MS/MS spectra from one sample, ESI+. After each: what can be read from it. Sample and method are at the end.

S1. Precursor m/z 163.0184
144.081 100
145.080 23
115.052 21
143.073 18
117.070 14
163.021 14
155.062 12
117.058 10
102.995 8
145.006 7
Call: No confident formula. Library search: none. Eluted at 78 s.

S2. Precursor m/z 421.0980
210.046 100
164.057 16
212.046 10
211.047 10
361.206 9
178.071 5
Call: Candidate ion formulas, none certain: C17H17N4O9+ (score 0.20, explains 88%). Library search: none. Eluted at 204 s.

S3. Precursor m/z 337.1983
337.199 100 C15H25N6O3+ (precursor)
293.173 23 C13H21N6O2+
249.146 4 C11H17N6O+
138.066 3 C6H8N3O+
181.109 3 C8H13N4O+
294.178 2
335.188 2
139.064 1
205.121 1 C9H13N6+
319.187 1 C15H23N6O2+
Call: Likely C1CN(c2nc(N3CCOCC3)nc(N3CCOCC3)n2)CCO1 (C15H24N6O3, [M+H]+). Class: Triazines. (p = 0.72). Eluted at 260 s.
Structure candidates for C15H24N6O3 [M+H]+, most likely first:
- C1CN(c2nc(N3CCOCC3)nc(N3CCOCC3)n2)CCO1, p=0.72
- 4-(3,5-dimorpholin-4-yl-1,2,4-triazin-6-yl)morpholine, C1CN(c2nnc(N3CCOCC3)c(N3CCOCC3)n2)CCO1, p=0.04
- none of these, p=0.24

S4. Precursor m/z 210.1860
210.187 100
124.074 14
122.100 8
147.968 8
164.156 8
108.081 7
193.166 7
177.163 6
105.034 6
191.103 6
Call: Tentative composition C13H24NO+. This scan alone may not settle the call. Eluted at 319 s.

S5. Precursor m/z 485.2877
261.110 100 C13H18NaO4+
337.251 26
413.270 21
430.295 21
466.315 18
262.117 17
412.287 16
448.302 16
470.293 14
338.260 14
Call: Tentative composition C27H42NaO6+. (p = 0.60). Eluted at 322 s.

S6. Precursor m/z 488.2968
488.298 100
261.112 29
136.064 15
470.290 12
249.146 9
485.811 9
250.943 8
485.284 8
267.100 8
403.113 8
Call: Ion formula C26H43NNaO6+; adduct and structure open. This scan alone may not settle the call. Eluted at 322 s.

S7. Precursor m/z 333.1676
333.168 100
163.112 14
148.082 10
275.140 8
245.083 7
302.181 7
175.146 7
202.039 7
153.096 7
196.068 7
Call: Tentative composition C17H26NaO5+. Another ion of the same compound would help confirm this. Eluted at 323 s.

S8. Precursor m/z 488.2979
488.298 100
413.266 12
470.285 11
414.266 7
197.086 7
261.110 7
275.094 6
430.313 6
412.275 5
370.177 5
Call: Tentative composition C26H43NNaO6+. This scan alone may not settle the call. Eluted at 328 s.

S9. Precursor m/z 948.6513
488.299 100
412.285 77 C26H38NO3+
466.315 52
931.626 49 C52H87N2O12+
489.300 37
430.292 36 C21H40N3O6+
413.288 35
448.302 26
337.252 25
932.624 19 C51H86N3O12+
Call: [2M+NH4]+ of C26H43NO6; a weak lead is glycocholic acid, CC(CCC(=O)NCC(=O)O)C1CCC2C3C(O)CC4CC(O)CCC4(C)C3CC(O)C12C or something close to it. Class: Steroids and steroid derivatives. Another ion of the same compound would help confirm this. (p = 0.52). Eluted at 339 s.

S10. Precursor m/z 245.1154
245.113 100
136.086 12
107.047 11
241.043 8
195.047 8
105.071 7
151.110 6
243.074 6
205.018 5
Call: Ion formula C13H18NaO3+; adduct and structure open. Another ion of the same compound would help confirm this. Eluted at 342 s.

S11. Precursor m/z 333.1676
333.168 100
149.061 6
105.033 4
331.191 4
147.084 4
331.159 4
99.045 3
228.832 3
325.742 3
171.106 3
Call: Tentative composition C17H26NaO5+. This scan alone may not settle the call. Eluted at 354 s.

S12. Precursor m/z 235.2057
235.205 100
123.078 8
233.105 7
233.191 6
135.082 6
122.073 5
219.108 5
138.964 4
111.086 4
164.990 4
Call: Tentative composition C16H27O+. This scan alone may not settle the call. Eluted at 355 s.

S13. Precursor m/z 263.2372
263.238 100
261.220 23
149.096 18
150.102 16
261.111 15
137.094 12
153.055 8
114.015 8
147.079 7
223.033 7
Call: Tentative composition C18H31O+. This scan alone may not settle the call. Eluted at 380 s.

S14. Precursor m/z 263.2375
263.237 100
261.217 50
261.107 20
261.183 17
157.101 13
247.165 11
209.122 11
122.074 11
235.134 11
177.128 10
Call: Tentative composition C18H31O+. This scan alone may not settle the call. Eluted at 388 s.

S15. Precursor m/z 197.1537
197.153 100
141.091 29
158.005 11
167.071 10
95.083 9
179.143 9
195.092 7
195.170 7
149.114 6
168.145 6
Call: Likely formula C12H20O2 ([M+H]+, ion C12H21O2+). Eluted at 390 s.

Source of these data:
Organism: Tunicata
Acquired on: Bruker Maxis qTOF
Study design: Extracts of South African tunicates were profiled by LC-MS/MS for molecular networking. The runs are individual collected specimens with no designed comparison.
Preparation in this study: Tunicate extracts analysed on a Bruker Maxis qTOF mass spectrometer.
Sample: material: tunicate extract; setting: South Africa marine collection; method: Bruker Maxis qTOF
Dataset: South African Tunicate Collection
Repository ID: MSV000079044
